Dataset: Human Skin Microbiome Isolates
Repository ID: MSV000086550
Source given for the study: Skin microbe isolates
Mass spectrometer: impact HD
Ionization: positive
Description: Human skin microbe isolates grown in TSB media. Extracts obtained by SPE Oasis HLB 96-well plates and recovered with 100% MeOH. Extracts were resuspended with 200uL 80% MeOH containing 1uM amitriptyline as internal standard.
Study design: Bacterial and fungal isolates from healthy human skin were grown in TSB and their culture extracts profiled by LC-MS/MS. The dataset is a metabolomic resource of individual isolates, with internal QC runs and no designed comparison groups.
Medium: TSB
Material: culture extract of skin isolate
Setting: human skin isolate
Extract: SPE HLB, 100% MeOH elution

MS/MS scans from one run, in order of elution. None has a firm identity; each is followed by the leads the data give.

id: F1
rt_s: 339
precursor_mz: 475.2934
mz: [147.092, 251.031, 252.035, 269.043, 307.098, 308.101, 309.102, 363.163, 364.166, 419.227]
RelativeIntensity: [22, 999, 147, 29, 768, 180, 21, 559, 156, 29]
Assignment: Ion formula probably C26H35N8O+. This ion alone may not settle the call. Much of the strong signal is not assigned to this ion.

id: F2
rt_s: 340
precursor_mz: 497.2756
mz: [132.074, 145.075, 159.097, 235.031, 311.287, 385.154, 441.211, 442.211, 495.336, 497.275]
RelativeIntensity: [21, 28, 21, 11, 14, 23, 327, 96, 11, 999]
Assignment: Ion formula probably C26H34N8NaO+. This scan alone may not settle the call. Confidence 0.78.
Peaks:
- m/z 145.075 C9H9N2+
- m/z 441.211 C22H26N8NaO+ loss of C4H8
- m/z 497.275 C26H34N8NaO+ (precursor)

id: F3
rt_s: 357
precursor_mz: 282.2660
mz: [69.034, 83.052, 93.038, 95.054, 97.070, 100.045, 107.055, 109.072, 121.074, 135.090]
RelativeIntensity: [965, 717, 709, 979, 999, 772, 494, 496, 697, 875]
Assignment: No confident formula. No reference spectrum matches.

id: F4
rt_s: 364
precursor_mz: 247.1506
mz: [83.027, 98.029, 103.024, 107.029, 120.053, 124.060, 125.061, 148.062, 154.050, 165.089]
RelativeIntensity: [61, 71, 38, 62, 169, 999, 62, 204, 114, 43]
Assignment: No confident formula. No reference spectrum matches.

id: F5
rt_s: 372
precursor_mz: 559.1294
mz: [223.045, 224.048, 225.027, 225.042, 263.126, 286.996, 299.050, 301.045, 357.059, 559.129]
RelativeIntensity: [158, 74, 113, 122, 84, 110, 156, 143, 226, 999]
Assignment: Ion formula probably C26H25ClN6NaO3S+. This scan alone may not settle the call. Confidence 0.69.
Peaks:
- m/z 357.059 C22H13O3S+
- m/z 559.129 C26H25ClN6NaO3S+ (precursor)
Structure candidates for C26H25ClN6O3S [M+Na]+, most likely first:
- N#CCCN(C1CCCC1)S(=O)(=O)c1ccc(Nc2ncc3c(n2)-c2ccc(Cl)cc2NC(=O)C3)cc1 (8%)
- [C-]#[N+]CCN(C1CCCC1)S(=O)(=O)c1ccc(Nc2ncc3c(n2)-c2ccc(Cl)cc2NC(=O)C3)cc1 (3%)
- none of these (89%)

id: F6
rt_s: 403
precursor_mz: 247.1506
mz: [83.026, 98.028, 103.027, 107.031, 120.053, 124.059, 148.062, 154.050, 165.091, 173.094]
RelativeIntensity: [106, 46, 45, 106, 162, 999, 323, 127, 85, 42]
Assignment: No confident formula. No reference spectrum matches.

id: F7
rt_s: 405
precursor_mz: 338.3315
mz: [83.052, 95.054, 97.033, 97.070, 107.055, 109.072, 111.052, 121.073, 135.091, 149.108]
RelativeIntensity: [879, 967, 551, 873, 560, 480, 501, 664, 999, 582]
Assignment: No confident formula. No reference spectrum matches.

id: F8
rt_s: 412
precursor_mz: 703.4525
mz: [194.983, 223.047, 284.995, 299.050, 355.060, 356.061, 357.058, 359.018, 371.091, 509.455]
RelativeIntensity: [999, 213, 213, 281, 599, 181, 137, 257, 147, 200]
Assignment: Ion formula probably C35H69NaO10P+. This ion alone may not settle the call.

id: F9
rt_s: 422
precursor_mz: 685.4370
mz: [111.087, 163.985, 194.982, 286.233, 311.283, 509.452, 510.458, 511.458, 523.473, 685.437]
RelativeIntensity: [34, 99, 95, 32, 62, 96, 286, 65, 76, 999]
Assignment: Ion formula probably C37H67O7P2+. This scan alone may not settle the call. Confidence 0.86.
Peaks:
- m/z 194.982 CH9O7P2+
- m/z 523.473 C33H63O4+
- m/z 685.437 C37H67O7P2+ (precursor)

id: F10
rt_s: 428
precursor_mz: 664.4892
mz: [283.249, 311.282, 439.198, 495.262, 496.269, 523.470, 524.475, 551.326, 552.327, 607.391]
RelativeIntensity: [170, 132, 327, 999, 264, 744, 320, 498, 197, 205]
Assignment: Ion formula probably C35H71NO8P+. Much of the strong signal is not assigned to this ion.

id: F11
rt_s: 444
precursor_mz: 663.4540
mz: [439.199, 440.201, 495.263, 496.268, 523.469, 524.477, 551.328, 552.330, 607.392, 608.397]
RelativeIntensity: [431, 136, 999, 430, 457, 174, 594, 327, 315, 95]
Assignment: The ion is C42H64O4P+. This scan alone may not settle the call.

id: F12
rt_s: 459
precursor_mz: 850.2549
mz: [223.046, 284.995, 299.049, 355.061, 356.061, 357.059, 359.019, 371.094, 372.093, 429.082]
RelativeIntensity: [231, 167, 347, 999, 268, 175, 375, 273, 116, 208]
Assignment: Ion formula probably C42H44NO18+. This ion alone may not settle the call. Confidence 0.77.
Peaks:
- m/z 223.046 C7H11O8+
- m/z 284.995 C6H7NO12+•
- m/z 356.061 C14H14NO10+
- m/z 372.093 C15H18NO10+
- m/z 429.082 C21H17O10+

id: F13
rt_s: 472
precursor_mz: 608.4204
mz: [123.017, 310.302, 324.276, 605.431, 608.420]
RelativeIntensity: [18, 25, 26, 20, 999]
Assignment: Ion formula probably C31H64NO6P2+. This scan alone may not settle the call.

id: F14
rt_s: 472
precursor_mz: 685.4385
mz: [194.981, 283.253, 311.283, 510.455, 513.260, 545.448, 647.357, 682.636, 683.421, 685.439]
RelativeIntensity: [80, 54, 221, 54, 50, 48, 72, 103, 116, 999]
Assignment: Ion formula probably C42H63NaO4P+. This ion alone may not settle the call.

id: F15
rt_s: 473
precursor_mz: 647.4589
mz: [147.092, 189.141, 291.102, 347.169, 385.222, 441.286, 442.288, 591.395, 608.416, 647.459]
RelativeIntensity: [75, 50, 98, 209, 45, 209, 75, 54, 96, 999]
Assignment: Precursor loses C4H8 to 591.395. Fragments with one fitting formula: 147.092 C9H11N2+. No confident formula. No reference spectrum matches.

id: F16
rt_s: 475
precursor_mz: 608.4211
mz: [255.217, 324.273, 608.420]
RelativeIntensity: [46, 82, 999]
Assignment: Ion formula probably C31H64NO6P2+. This scan alone may not settle the call.

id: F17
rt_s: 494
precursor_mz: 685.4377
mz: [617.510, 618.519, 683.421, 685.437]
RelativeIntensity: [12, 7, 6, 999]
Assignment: The ion is C42H63NaO4P+. This ion alone may not settle the call.

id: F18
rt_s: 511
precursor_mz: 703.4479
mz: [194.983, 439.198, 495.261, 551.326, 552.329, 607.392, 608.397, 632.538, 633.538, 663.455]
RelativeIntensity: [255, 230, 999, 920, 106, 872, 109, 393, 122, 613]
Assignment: Ion formula probably C42H65NaO5P+. Confidence 0.87.
Peaks:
- m/z 551.326 C32H49NaO4P+
- m/z 607.392 C38H56O4P+ loss of C4H9NaO
- m/z 663.455 C42H64O4P+ loss of HNaO

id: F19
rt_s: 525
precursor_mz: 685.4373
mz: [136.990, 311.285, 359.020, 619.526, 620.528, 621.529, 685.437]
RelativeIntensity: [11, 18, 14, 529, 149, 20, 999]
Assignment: Ion formula probably C42H63NaO4P+. This ion alone may not settle the call.

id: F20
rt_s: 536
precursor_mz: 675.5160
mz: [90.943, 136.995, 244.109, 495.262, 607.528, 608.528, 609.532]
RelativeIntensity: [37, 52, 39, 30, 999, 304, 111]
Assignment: Likely inorganic or metal-containing ion. Confidence 0.65.

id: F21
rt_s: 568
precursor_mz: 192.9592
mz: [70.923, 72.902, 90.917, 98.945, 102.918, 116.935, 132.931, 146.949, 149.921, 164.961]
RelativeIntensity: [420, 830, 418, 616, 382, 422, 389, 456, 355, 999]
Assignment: Likely inorganic or metal-containing ion. Confidence 0.80.

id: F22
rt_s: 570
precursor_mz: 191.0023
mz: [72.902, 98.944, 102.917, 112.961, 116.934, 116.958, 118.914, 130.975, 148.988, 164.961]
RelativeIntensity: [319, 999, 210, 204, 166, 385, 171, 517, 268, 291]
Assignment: Likely inorganic or metal-containing ion. Confidence 0.80.

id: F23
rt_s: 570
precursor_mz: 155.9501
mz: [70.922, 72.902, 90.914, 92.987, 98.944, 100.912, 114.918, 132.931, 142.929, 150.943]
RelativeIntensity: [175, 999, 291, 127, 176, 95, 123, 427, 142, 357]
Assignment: Likely inorganic or metal-containing ion. Confidence 0.80.

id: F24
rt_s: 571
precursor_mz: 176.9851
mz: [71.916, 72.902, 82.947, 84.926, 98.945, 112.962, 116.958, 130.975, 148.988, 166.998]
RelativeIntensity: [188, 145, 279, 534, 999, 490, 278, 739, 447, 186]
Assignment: Likely inorganic or metal-containing ion. Confidence 0.80.

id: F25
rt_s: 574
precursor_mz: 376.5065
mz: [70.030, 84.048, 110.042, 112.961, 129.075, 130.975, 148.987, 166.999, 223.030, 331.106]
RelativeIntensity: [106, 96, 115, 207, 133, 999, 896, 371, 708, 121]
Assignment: Likely inorganic or metal-containing ion. This scan alone may not settle the call. Confidence 0.78.

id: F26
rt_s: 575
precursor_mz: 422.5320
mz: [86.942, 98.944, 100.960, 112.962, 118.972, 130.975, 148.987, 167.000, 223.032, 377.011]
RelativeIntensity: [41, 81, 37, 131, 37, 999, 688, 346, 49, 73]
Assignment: Likely inorganic or metal-containing ion. Confidence 0.80.

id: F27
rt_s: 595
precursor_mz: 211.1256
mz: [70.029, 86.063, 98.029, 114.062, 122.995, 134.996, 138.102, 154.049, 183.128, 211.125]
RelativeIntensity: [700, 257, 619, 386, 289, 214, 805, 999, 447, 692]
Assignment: No confident formula. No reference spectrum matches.

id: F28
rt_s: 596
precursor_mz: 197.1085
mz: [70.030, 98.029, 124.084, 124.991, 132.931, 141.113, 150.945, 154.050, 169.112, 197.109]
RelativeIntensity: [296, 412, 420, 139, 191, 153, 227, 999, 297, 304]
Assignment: No confident formula. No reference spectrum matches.

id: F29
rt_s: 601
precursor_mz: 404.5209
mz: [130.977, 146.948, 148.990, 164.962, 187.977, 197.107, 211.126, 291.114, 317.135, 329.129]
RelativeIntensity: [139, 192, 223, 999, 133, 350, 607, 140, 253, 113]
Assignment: Likely inorganic or metal-containing ion. This scan alone may not settle the call. Confidence 0.77.
